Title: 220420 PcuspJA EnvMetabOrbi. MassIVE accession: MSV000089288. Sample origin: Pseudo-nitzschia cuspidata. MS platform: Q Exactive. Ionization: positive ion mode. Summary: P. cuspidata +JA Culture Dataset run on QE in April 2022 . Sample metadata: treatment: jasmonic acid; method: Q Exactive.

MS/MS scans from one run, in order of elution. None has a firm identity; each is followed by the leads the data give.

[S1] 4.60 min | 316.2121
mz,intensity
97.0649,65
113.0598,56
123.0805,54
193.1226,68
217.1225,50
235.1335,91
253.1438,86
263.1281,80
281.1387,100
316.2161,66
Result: Low-mass fragments fit 113.0598 C6H9O2+, 97.0649 C6H9O+. No formula scored well. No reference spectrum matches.

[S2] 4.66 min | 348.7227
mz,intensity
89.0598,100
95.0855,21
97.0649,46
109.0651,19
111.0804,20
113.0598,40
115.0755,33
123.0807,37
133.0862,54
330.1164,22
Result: Low-mass fragments fit 115.0755 C6H11O2+, 113.0598 C6H9O2+, 111.0804 C7H11O+, 109.0651 C7H9O+, 97.0649 C6H9O+, 95.0855 C7H11+, 89.0598 C4H9O2+. Often a marker: 89.0598 (polyethylene glycol unit); isomers are possible. No formula scored well. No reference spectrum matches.

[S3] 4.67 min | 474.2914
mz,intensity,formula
86.0966,9,
87.0443,100,C4H7O2+
89.0598,54,C4H9O2+
103.0391,9,C4H7O3+
123.0800,10,
124.0871,7,
131.0704,12,C6H11O3+
133.0860,36,
139.0759,10,C8H11O2+
177.1120,8,C8H17O4+
Result: Ion formula probably C20H44NO11+. The call may need more than this one scan.

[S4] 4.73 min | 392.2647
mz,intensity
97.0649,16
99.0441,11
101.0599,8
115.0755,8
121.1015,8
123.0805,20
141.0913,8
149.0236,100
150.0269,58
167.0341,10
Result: Low-mass fragments fit 141.0913 C8H13O2+, 115.0755 C6H11O2+, 101.0599 C5H9O2+, 99.0441 C5H7O2+, 97.0649 C6H9O+. No formula scored well. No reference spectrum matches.

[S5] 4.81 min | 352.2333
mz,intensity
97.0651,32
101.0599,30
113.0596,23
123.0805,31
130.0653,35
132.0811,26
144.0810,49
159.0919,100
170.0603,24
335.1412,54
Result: Low-mass fragments fit 159.0919 C10H11N2+, 144.0810 C10H10N+, 132.0811 C9H10N+, 130.0653 C9H8N+, 113.0596 C6H9O2+, 101.0599 C5H9O2+, 97.0651 C6H9O+. Often a marker: 159.0919 (tryptophan immonium), 130.0653 (indole methylene); isomers are possible. No formula scored well. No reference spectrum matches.

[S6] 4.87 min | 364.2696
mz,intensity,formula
97.0649,25,C6H9O+
97.1013,22,C7H13+
99.0805,17,C6H11O+
101.0598,29,C5H9O2+
109.0649,29,C7H9O+
121.1012,21,
123.0805,22,
139.1118,21,C9H15O+
169.0861,100,C9H13O3+
227.1278,20,
Result: Ion formula probably C18H38NO6+.

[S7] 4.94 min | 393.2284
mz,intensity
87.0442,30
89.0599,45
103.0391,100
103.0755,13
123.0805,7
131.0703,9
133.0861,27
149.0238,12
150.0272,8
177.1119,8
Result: Low-mass fragments fit 131.0703 C6H11O3+, 103.0755 C5H11O2+, 103.0391 C4H7O3+, 89.0599 C4H9O2+, 87.0442 C4H7O2+. Often a marker: 89.0599 (polyethylene glycol unit); isomers are possible. Candidate ion formulas, none certain: C22H33O6+ (score 0.29, explains 85%). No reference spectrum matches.

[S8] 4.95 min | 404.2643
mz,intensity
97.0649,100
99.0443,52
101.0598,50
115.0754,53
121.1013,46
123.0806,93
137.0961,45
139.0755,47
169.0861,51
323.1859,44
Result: Candidate ion formulas, none certain: C20H38NO7+ (score 0.83, explains 100%). Under C20H38NO7+: fragment formulas: 323.1859 C18H27O5+, 169.0861 C9H13O3+, 139.0755 C8H11O2+, 115.0754 C6H11O2+, 101.0598 C5H9O2+, 99.0443 C5H7O2+, 97.0649 C6H9O+. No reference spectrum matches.

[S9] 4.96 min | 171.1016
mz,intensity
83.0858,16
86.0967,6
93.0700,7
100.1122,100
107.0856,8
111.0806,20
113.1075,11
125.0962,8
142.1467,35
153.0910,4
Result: Ion C9H15O3+, likely [M+H]+ of C9H14O3; structure open. Some main peaks are unassigned, so the spectrum may be mixed.

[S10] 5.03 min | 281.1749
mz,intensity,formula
83.0494,27,C5H7O+
109.0649,20,C7H9O+
109.1013,42,C8H13+
111.0442,45,C6H7O2+
123.0803,23,
221.9916,100,
245.1542,17,C16H21O2+ (loss of 2 H2O)
263.1280,23,
263.1641,17,C16H23O3+ (loss of H2O)
281.1746,59,precursor
Result: Composition C16H25O4+; not identified further.

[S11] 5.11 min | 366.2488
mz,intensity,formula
89.0599,43,C4H9O2+
95.0857,24,C7H11+
97.0649,93,C6H9O+
99.0441,30,C5H7O2+
101.0598,46,C5H9O2+
111.0805,22,C7H11O+
113.0599,24,C6H9O2+
123.0804,32,
131.0704,100,C6H11O3+
137.0963,14,
Result: Ion C17H36NO7+, likely [M+NH4]+ of C17H32O7; structure open.

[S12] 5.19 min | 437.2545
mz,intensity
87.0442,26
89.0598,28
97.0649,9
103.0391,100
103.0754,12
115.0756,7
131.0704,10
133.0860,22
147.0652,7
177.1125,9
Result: Candidate ion formulas, none certain: C24H37O7+ (score 0.53, explains 90%). Under C24H37O7+: main product ions: 147.0652 C6H11O4+, 131.0704 C6H11O3+, 115.0756 C6H11O2+, 103.0754 C5H11O2+, 103.0391 C4H7O3+, 97.0649 C6H9O+, 87.0442 C4H7O2+. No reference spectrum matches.

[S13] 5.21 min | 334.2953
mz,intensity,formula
88.0758,3,C4H10NO+
97.0649,2,C6H9O+
113.0598,2,C6H9O2+
114.0915,2,C6H12NO+
131.0705,2,C6H11O3+
132.1020,11,C6H14NO2+
150.1127,14,C6H16NO3+
272.2588,2,C16H34NO2+ (loss of C2H6O2)
290.2693,4,C16H36NO3+ (loss of C2H4O)
334.2956,100,precursor
Result: Ion C18H40NO4+, likely [M]+ of C18H40NO4; structure open.

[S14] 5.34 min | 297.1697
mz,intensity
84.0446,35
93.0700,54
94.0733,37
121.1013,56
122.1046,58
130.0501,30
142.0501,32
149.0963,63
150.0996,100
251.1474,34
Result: Composition C16H25O5+; not identified further. Another ion of the same compound would help confirm this. Some main peaks are unassigned, so the spectrum may be mixed.

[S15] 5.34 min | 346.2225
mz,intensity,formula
95.0856,33,C7H11+
97.0649,100,C6H9O+
99.0442,90,C5H7O2+
101.0598,37,C5H9O2+
109.0650,37,C7H9O+
109.1014,45,C8H13+
111.0805,55,C7H11O+
123.0805,97,
139.0757,37,C8H11O2+
169.0862,36,C9H13O3+
Result: Ion C17H32NO6+, likely [M+NH4]+ of C17H28O6; structure open.

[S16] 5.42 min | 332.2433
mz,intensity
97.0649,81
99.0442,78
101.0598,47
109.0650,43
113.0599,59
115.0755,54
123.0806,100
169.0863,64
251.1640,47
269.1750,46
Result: Candidate ion formulas, none certain: C17H34NO5+ (score 0.65, explains 87%). Under C17H34NO5+: main product ions: 269.1750 C15H25O4+, 251.1640 C15H23O3+, 169.0863 C9H13O3+, 115.0755 C6H11O2+, 113.0599 C6H9O2+, 109.0650 C7H9O+, 101.0598 C5H9O2+, 99.0442 C5H7O2+, 97.0649 C6H9O+. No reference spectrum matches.

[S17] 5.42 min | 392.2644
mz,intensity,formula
95.0857,7,C7H11+
97.0649,15,C6H9O+
99.0442,13,C5H7O2+
101.0599,7,C5H9O2+
111.0804,8,C7H11O+
115.0755,7,C6H11O2+
123.0807,15,
149.0235,100,C8H5O3+
150.0269,51,
167.0341,8,C8H7O4+
Result: Ion C19H38NO7+, likely [M+NH4]+ of C19H34O7; structure open. This scan alone may not settle the call.

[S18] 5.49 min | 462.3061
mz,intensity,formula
97.0649,63,C6H9O+
99.0442,73,C5H7O2+
101.0600,44,C5H9O2+
109.0651,30,C7H9O+
115.0756,35,C6H11O2+
121.1012,33,
123.0805,100,
137.0960,34,
139.0754,47,C8H11O2+
169.0862,67,C9H13O3+
Result: Ion formula probably C23H44NO8+.

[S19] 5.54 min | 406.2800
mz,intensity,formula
95.0856,36,C7H11+
97.0649,100,C6H9O+
99.0443,72,C5H7O2+
99.0806,36,C6H11O+
101.0599,51,C5H9O2+
111.0806,54,C7H11O+
113.0598,38,C6H9O2+
115.0756,53,C6H11O2+
123.0805,90,
137.0962,39,
Result: Ion formula probably C20H40NO7+. Another ion of the same compound would help confirm this.

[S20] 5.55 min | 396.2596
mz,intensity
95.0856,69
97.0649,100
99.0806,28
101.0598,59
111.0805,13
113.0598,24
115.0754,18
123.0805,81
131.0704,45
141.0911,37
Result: Candidate ion formulas, none certain: C18H38NO8+ (score 0.77, explains 88%). If right, neutral C18H34O8, [M+NH4]+. Under C18H38NO8+: peaks explained: 141.0911 C8H13O2+, 131.0704 C6H11O3+, 115.0754 C6H11O2+, 113.0598 C6H9O2+, 111.0805 C7H11O+, 101.0598 C5H9O2+, 99.0806 C6H11O+, 97.0649 C6H9O+, 95.0856 C7H11+. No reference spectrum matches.

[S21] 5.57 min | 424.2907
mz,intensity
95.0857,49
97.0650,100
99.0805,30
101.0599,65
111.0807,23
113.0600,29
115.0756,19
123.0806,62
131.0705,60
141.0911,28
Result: Candidate ion formulas, none certain: C20H42NO8+ (score 0.78, explains 94%). If right, neutral C20H38O8, [M+NH4]+. Under C20H42NO8+: peaks explained: 141.0911 C8H13O2+, 131.0705 C6H11O3+, 115.0756 C6H11O2+, 113.0600 C6H9O2+, 111.0807 C7H11O+, 101.0599 C5H9O2+, 99.0805 C6H11O+, 97.0650 C6H9O+, 95.0857 C7H11+. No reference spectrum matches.

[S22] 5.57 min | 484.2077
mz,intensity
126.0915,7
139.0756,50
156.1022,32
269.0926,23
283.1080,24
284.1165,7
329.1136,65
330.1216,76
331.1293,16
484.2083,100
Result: Candidate ion formulas, none certain: C25H30N3O7+ (score 0.71, explains 97%). If right, neutral C25H29N3O7, [M+H]+. Under C25H30N3O7+: fragments: 331.1293 C17H19N2O5+, 329.1136 C17H17N2O5+, 283.1080 C16H15N2O3+, 269.0926 C15H13N2O3+, 156.1022 C8H14NO2+, 139.0756 C8H11O2+, 126.0915 C7H12NO+. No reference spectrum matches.

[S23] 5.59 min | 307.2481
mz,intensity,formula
95.0855,6,C7H11+
97.1013,20,C7H13+
99.0806,78,C6H11O+
101.0598,100,C5H9O2+
117.0910,18,C6H13O2+
121.1013,60,
123.0806,8,
137.1328,10,C10H17+
139.1118,78,C9H15O+
157.1226,68,C9H17O2+
Result: Ion formula probably C16H35O5+.

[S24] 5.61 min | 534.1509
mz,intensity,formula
123.0807,15,
160.0396,33,C9H6NO2+
265.0976,27,C16H13N2O2+
293.0924,26,C17H13N2O3+
307.1085,18,C18H15N2O3+
311.1033,15,C17H15N2O4+
412.1299,58,C24H18N3O4+
430.1404,100,C24H20N3O5+
454.1405,49,C26H20N3O5+ (loss of CH4O4)
472.1501,32,C26H22N3O6+ (loss of CH2O3)
Result: Ion C27H24N3O9+, likely [M+H]+ of C27H23N3O9; structure open.

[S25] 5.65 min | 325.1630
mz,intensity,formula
97.0650,37,C6H9O+
109.1013,32,C8H13+
113.0597,32,C6H9O2+
121.1014,48,
123.0419,33,C5H8NaO2+
123.0805,79,
137.0962,41,
139.0755,39,C8H11O2+
181.0842,33,C8H14NaO3+
325.1624,100,precursor
Result: Ion C15H26NaO6+, likely [M+Na]+ of C15H26O6; structure open. Another ion of the same compound would help confirm this.

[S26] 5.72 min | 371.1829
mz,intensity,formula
97.0650,13,C6H9O+
101.0599,6,C5H9O2+
115.0753,6,C6H11O2+
121.1014,9,
123.0805,32,
137.0966,8,
139.0754,7,C8H11O2+
309.1826,11,C19H26NaO2+ (loss of CH2O3)
327.1932,14,C19H28NaO3+ (loss of CO2)
371.1835,100,precursor
Result: Ion C20H28NaO5+, likely [M+Na]+ of C20H28O5; structure open.

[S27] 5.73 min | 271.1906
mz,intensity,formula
95.0856,12,C7H11+
97.0649,32,C6H9O+
99.0806,9,C6H11O+
109.1013,11,C8H13+
111.0806,9,C7H11O+
115.0755,100,C6H11O2+
121.1013,27,
123.0806,27,
137.0962,11,
155.1068,17,C9H15O2+
Result: Ion C15H27O4+, likely [M+H]+ of C15H26O4; structure open.

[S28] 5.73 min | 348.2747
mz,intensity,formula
97.1013,49,C7H13+
99.0806,62,C6H11O+
111.0806,91,C7H11O+
113.0598,100,C6H9O2+
121.1013,69,
125.0962,50,C8H13O+
139.1118,95,C9H15O+
153.0911,53,C9H13O2+
171.1018,87,C9H15O3+
211.1331,58,
Result: Ion C18H38NO5+, likely [M+NH4]+ of C18H34O5; structure open.

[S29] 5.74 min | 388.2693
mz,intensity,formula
95.0492,22,C6H7O+
97.0649,39,C6H9O+
109.0648,23,C7H9O+
109.1012,22,C8H13+
111.0805,27,C7H11O+
113.0598,23,C6H9O2+
123.0805,57,
137.0963,26,
139.0754,25,C8H11O2+
169.0861,100,C9H13O3+
Result: Ion C20H38NO6+, likely [M+NH4]+ of C20H34O6; structure open. This scan alone may not settle the call.

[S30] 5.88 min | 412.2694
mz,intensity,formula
83.0492,22,C5H7O+
109.0648,29,C7H9O+
109.1013,30,C8H13+
123.0804,23,
125.0600,20,C7H9O2+
149.0963,23,C10H13O+
203.1428,22,C14H19O+
271.1695,100,
359.1490,20,
377.1575,24,
Result: Ion C22H38NO6+, likely [M+NH4]+ of C22H34O6; structure open.

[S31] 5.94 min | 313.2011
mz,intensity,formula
97.0649,42,C6H9O+
115.0754,28,C6H11O2+
121.1013,36,
123.0805,70,
151.0755,53,C9H11O2+
193.0859,52,
231.1381,38,C15H19O2+ (loss of C2H10O3)
249.1480,100,C15H21O3+ (loss of C2H8O2)
281.1753,28,C16H25O4+ (loss of CH4O)
313.1985,37,precursor
Result: Ion C17H29O5+, likely [M+H]+ of C17H28O5; structure open.
Ranked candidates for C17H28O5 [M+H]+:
- Arteether, CCOC1OC2OC3(C)CCC4C(C)CCC(C1C)C24OO3, p=0.11
- methyl 9-(2-methoxy-3,4-dimethyl-5-oxofuran-2-yl)nonanoate, COC(=O)CCCCCCCCC1(OC)OC(=O)C(C)=C1C, p=0.10
- not listed, p=0.79

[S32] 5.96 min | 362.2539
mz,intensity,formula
97.0650,52,C6H9O+
101.0599,37,C5H9O2+
121.1013,97,
123.0805,82,
125.0598,74,C7H9O2+
139.1118,86,C9H15O+
143.0704,45,C7H11O3+
183.1017,100,C10H15O3+
241.1436,87,
299.1859,72,C16H27O5+ (loss of C2H9NO)
Result: Ion formula probably C18H36NO6+.

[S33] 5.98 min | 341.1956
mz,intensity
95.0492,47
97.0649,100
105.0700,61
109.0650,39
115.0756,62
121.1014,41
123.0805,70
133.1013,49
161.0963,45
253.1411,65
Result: Low-mass fragments fit 115.0756 C6H11O2+, 109.0650 C7H9O+, 105.0700 C8H9+, 97.0649 C6H9O+, 95.0492 C6H7O+. No formula scored well. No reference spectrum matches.

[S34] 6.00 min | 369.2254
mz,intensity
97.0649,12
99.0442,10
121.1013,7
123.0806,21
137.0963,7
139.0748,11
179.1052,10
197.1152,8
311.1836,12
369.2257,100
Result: Low-mass fragments fit 99.0442 C5H7O2+, 97.0649 C6H9O+. Candidate ion formulas, none certain: C18H34NaO6+ (score 0.09, explains 84%). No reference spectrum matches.
